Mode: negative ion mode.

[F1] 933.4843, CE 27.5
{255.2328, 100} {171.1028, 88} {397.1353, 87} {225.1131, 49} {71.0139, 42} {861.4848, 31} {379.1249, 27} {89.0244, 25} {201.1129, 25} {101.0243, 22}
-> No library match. No formula scored well. Fragments with one fitting formula: 171.1028 C9H15O3-, 101.0243 C4H5O3-, 89.0244 C3H5O3-, 71.0139 C3H3O2-. Possible markers: 89.0244 (lactate).

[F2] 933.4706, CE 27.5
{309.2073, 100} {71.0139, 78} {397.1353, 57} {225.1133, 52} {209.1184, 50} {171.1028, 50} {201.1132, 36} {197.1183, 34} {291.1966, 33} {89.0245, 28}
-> Best ion formula, uncertain: C45H73O20-.
Peak assignments: m/z 71.0139 C3H3O2-; m/z 89.0245 C3H5O3-; m/z 171.1028 C9H15O3-; m/z 197.1183 C11H17O3-; m/z 201.1132 C10H17O4-; m/z 209.1184 C12H17O3-; m/z 225.1133 C12H17O4-; m/z 291.1966 C18H27O3-; m/z 309.2073 C18H29O4-; m/z 397.1353 C15H25O12-

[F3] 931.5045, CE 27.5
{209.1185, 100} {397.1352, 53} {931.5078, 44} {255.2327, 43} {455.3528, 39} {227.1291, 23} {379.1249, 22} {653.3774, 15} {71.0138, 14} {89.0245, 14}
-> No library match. No formula scored well. Fragments with one fitting formula: 89.0245 C3H5O3-, 71.0138 C3H3O2-.

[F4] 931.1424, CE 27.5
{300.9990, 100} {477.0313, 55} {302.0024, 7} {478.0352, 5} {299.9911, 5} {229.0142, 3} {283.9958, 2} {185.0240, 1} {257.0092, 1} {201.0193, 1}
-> Best ion formula, uncertain: C40H35O26-. Likely class: Tannins.
Peak assignments: m/z 477.0313 C20H13O14-

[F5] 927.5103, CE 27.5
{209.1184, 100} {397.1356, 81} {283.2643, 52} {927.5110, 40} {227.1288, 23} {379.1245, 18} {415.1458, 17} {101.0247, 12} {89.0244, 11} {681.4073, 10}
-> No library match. No formula scored well. Fragments with one fitting formula: 101.0247 C4H5O3-, 89.0244 C3H5O3-.

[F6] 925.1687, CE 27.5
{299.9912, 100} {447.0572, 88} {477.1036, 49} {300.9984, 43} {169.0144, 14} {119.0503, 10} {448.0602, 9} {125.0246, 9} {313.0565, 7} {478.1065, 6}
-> Best ion formula, uncertain: C42H37O24-. Likely class: Tannins.
Peak assignments: m/z 119.0503 C8H7O-; m/z 125.0246 C6H5O3-; m/z 169.0144 C7H5O5-; m/z 313.0565 C13H13O9-; m/z 447.0572 C20H15O12-; m/z 477.1036 C22H21O12-

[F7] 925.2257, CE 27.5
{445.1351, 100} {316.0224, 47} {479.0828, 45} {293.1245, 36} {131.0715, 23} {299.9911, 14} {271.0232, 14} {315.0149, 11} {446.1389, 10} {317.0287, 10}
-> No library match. No formula scored well. Fragments with one fitting formula: 131.0715 C6H11O3-.

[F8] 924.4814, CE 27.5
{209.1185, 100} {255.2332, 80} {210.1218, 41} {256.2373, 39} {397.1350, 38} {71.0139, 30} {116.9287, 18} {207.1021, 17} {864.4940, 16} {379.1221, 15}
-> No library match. No formula scored well. Fragments with one fitting formula: 71.0139 C3H3O2-.

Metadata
Source given for the study: Syzygium hancei
Acquired on: Q Exactive
Dataset: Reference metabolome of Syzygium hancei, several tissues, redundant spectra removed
